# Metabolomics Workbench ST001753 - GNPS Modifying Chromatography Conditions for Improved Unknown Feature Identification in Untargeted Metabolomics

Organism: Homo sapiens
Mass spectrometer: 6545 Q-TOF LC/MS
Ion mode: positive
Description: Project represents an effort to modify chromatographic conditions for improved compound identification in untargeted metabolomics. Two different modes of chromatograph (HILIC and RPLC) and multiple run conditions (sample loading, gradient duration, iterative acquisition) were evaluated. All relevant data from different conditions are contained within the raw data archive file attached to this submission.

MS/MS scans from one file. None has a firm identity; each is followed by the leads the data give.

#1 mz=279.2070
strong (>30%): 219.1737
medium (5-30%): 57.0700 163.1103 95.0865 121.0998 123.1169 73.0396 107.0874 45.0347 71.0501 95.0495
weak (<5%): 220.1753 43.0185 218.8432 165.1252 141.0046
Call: Low-mass fragments fit 123.1169 C9H15+, 95.0495 C6H7O+, 73.0396 C2H5N2O+, 57.0700 C4H9+. Formula candidates: C16H27N2O2+ (score 0.35, explains 42%).

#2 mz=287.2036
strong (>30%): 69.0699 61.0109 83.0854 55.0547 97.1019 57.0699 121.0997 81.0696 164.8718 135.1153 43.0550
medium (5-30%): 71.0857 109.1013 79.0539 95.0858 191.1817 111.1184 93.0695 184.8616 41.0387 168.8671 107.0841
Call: Low-mass fragments fit 109.1013 C8H13+, 95.0858 C7H11+, 83.0854 C6H11+, 81.0696 C6H9+, 79.0539 C6H7+, 71.0857 C5H11+, 69.0699 C5H9+, 57.0699 C4H9+, 55.0547 C4H7+, 41.0387 C3H5+.

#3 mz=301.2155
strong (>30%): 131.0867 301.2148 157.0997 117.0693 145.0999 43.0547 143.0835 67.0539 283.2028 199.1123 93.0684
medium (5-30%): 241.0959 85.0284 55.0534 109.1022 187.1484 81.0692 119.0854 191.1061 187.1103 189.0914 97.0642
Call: Composition C20H29O2+; not identified further.

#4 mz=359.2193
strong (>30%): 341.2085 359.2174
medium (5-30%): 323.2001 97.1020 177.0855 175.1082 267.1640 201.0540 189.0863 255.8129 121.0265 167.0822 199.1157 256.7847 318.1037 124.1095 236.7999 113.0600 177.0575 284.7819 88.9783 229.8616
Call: Ion C20H32NaO4+, likely [M+Na]+ of C20H32O4; structure open. (p = 0.79).
Assigned peaks: 113.0600 C6H9O2+ | 121.0265 C5H6NaO2+ | 175.1082 C10H16NaO+ | 341.2085 C20H30NaO3+ loss of H2O | 359.2174 C20H32NaO4+ (precursor)

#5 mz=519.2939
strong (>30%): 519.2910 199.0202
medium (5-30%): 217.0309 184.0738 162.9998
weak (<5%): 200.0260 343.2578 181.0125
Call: [M+Na]+ of C27H44O8; probably Pregnanediol glucuronide, CC(O)C1CCC2C3CCC4CC(OC5OC(C(=O)O)C(O)C(O)C5O)CCC4(C)C3CCC12C or a near isomer. (p = 0.75).
Assigned peaks: 162.9998 C6H4NaO4+ | 181.0125 C8H5O5+ | 199.0202 C6H8NaO6+ | 217.0309 C6H10NaO7+ | 519.2910 C27H44NaO8+ (precursor)
Possible structures for C27H44O8 [M+Na]+ (probability): Pregnanediol glucuronide, CC(O)C1CCC2C3CCC4CC(OC5OC(C(=O)O)C(O)C(O)C5O)CCC4(C)C3CCC12C 75% | other 25%

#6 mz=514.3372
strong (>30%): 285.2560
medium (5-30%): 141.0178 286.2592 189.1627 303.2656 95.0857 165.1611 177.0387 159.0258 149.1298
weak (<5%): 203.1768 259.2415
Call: [M+NH4]+ of C27H44O8; a weak lead is Pregnanediol glucuronide, CC(O)C1CCC2C3CCC4CC(OC5OC(C(=O)O)C(O)C(O)C5O)CCC4(C)C3CCC12C or something close to it. Likely class: Steroids and steroid derivatives. (p = 0.55).
Assigned peaks: 95.0857 C7H11+ | 141.0178 C6H5O4+ | 177.0387 C6H9O6+ | 189.1627 C14H21+ | 259.2415 C19H31+ | 285.2560 C21H33+
Possible structures for C27H44O8 [M+NH4]+ (probability): Pregnanediol glucuronide, CC(O)C1CCC2C3CCC4CC(OC5OC(C(=O)O)C(O)C(O)C5O)CCC4(C)C3CCC12C 55% | CC(O)C1CCC2C3CCC4CC(OC5C(O)OC(C(=O)O)C(O)C5O)CCC4(C)C3CCC12C 4% | CC1CC2CC(OC3OC(C(=O)O)C(O)C(O)C3O)CCC2(C)C2CCC3(C)C(CCC3(C)O)C12 3% | CC(OC1OC(C(=O)O)C(O)C(O)C1O)C1CCC2C3CCC4CC(O)CCC4(C)C3CCC12C (in silico) 3% | other 35%

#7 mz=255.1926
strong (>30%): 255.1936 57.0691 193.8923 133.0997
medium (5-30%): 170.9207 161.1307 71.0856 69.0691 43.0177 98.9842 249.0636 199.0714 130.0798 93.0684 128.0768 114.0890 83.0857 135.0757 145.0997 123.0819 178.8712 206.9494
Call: Low-mass fragments fit 71.0856 C5H11+, 57.0691 C4H9+, 43.0177 C2H3O+.

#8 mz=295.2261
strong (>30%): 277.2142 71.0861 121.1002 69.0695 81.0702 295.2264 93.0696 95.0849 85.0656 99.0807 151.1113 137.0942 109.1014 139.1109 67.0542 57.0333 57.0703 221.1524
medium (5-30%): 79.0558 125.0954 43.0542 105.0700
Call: Ion C18H31O3+, likely [M+H]+ of C18H30O3; structure open. (p = 0.85).
Assigned peaks: 43.0542 C3H7+ | 57.0333 C3H5O+ | 57.0703 C4H9+ | 67.0542 C5H7+ | 69.0695 C5H9+ | 71.0861 C5H11+ | 81.0702 C6H9+ | 93.0696 C7H9+ | 95.0849 C7H11+ | 99.0807 C6H11O+ | 105.0700 C8H9+ | 109.1014 C8H13+ | 121.1002 C9H13+ | 125.0954 C8H13O+ | 139.1109 C9H15O+ | 151.1113 C10H15O+ | 221.1524 C14H21O2+ loss of C4H10O | 295.2264 C18H31O3+ (precursor)

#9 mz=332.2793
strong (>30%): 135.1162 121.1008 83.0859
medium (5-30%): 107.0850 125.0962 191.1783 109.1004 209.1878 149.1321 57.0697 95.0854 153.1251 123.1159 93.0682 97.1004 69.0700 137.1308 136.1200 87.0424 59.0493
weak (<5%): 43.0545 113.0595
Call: Ion C18H38NO4+, likely [M+NH4]+ of C18H34O4; structure open. (p = 0.86).
Assigned peaks: 43.0545 C3H7+ | 57.0697 C4H9+ | 59.0493 C3H7O+ | 69.0700 C5H9+ | 83.0859 C6H11+ | 95.0854 C7H11+ | 97.1004 C7H13+ | 107.0850 C8H11+ | 109.1004 C8H13+ | 113.0595 C6H9O2+ | 121.1008 C9H13+ | 123.1159 C9H15+ | 125.0962 C8H13O+ | 135.1162 C10H15+ | 149.1321 C11H17+
Possible structures for C18H34O4 [M+NH4]+ (probability): CC(C)CC(C)(C#CC(C)(CC(C)C)OCCO)OCCO 29% | other 71%

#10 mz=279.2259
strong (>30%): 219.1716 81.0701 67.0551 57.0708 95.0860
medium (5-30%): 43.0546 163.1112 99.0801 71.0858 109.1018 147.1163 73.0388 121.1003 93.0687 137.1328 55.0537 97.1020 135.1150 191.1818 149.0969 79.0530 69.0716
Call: Low-mass fragments fit 73.0388 C2H5N2O+, 71.0858 C5H11+, 55.0537 C4H7+, 43.0546 C3H7+.

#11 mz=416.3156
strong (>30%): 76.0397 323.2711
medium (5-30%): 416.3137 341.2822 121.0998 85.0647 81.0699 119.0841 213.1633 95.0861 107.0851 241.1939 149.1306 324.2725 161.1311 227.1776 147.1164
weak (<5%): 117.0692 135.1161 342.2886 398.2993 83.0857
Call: [M+H-H2O]+ of C26H43NO4, probably Glycolithocholic acid, CC(CCC(=O)NCC(=O)O)C1CCC2C3CCC4CC(O)CCC4(C)C3CCC12C. Likely class: Steroids and steroid derivatives. (p = 0.80).
Assigned peaks: 76.0397 C2H6NO2+ | 81.0699 C6H9+ | 83.0857 C6H11+ | 85.0647 C5H9O+ | 95.0861 C7H11+ | 107.0851 C8H11+ | 117.0692 C9H9+ | 135.1161 C10H15+ | 147.1164 C11H15+ | 161.1311 C12H17+ | 213.1633 C16H21+ | 241.1939 C18H25+ | 341.2822 C24H37O+ loss of C2H5NO2 | 416.3137 C26H42NO3+ (precursor)
Possible structures for C26H43NO4 [M+H-H2O]+ (probability): Glycolithocholic acid, CC(CCC(=O)NCC(=O)O)C1CCC2C3CCC4CC(O)CCC4(C)C3CCC12C 80% | other 20%

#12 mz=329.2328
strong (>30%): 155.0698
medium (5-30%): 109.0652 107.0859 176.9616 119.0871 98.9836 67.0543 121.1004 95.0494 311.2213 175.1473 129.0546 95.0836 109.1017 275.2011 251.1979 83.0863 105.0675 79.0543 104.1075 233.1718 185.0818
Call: Tentative composition C18H33O5+. (p = 0.87).
Assigned peaks: 67.0543 C5H7+ | 79.0543 C6H7+ | 95.0494 C6H7O+ | 107.0859 C8H11+ | 109.0652 C7H9O+ | 109.1017 C8H13+ | 121.1004 C9H13+ | 129.0546 C6H9O3+ | 155.0698 C8H11O3+ | 175.1473 C13H19+ | 311.2213 C18H31O4+ loss of H2O

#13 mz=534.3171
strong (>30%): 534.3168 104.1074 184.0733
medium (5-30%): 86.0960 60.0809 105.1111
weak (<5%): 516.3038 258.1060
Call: Probably PC 18:2, C26H48NO8P, as [M+H]+. (p = 0.87).
Assigned peaks: 60.0809 C3H10N+ | 86.0960 C5H12N+ | 104.1074 C5H14NO+ | 184.0733 C5H15NO4P+ | 534.3168 C26H49NO8P+ (precursor)

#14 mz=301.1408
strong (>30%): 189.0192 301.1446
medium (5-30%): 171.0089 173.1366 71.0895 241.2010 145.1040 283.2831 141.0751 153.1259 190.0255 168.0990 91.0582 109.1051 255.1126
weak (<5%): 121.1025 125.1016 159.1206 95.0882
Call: Ion C16H22NaO4+, likely [M+Na]+ of C16H22O4; structure open. Much of the strong signal is not assigned to this ion.

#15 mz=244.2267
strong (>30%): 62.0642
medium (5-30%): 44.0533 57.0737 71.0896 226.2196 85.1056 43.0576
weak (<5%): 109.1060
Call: Tentative composition C14H30NO2+. This spectrum alone may not be enough to confirm it. Much of the strong signal is not assigned to this ion.
